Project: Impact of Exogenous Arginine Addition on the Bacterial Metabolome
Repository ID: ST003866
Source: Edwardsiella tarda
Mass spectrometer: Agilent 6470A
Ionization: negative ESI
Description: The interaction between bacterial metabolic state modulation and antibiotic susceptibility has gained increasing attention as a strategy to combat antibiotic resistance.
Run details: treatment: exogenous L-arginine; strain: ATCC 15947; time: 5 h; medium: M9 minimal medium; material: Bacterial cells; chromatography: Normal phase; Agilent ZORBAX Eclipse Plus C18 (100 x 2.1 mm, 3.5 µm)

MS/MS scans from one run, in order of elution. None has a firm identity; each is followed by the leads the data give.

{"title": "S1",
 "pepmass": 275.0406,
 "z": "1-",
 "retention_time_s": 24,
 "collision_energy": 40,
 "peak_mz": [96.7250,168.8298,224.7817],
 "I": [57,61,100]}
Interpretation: Ion formula probably C10H11O9-. Another ion of the same compound would help confirm this. Some main peaks are unassigned, so the spectrum may be mixed. The spectrum may be mixed.

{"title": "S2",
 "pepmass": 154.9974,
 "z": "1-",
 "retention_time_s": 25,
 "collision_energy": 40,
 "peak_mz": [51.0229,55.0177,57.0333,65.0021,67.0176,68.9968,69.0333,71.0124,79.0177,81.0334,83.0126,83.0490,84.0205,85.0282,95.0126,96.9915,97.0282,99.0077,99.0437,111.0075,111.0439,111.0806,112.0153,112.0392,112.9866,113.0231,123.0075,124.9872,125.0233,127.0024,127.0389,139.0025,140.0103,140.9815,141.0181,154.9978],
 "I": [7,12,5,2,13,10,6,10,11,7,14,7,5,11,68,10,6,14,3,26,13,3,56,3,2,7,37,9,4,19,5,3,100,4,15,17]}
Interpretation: Likely formula C6H4O5 ([M-H]-, ion C6H3O5-). The spectrum may be mixed.

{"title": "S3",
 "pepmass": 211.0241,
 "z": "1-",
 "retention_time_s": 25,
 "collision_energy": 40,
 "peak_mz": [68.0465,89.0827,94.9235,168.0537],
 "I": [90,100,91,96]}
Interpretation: Ion formula probably C9H7O6-. This scan alone may not settle the call. The spectrum may be mixed.

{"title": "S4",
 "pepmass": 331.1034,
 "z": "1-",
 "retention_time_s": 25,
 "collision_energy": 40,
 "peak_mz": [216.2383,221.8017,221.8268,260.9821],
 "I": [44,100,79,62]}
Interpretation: Ion formula probably C14H19O9-. Another ion of the same compound would help confirm this. Some main peaks are unassigned, so the spectrum may be mixed.

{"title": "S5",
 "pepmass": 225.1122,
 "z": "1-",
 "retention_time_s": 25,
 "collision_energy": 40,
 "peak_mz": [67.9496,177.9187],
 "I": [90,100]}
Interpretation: Ion formula probably C12H17O4-. This scan alone may not settle the call. The spectrum may be mixed.

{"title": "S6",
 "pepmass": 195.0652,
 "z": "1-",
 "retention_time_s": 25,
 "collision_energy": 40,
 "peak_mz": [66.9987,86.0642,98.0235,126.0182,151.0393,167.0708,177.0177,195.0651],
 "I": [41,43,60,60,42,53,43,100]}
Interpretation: Ion formula probably C10H11O4-. This scan alone may not settle the call. The spectrum may be mixed.

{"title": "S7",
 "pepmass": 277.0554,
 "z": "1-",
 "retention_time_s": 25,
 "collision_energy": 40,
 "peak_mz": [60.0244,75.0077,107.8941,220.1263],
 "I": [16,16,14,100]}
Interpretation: Ion formula probably C10H13O9-. Another ion of the same compound would help confirm this. Some main peaks are unassigned, so the spectrum may be mixed. The spectrum may be mixed.

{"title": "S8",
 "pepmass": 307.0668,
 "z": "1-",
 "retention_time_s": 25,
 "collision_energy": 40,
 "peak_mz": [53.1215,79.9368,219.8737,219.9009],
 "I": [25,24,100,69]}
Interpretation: Ion formula probably C11H15O10-. Another ion of the same compound would help confirm this. Some main peaks are unassigned, so the spectrum may be mixed. The spectrum may be mixed.
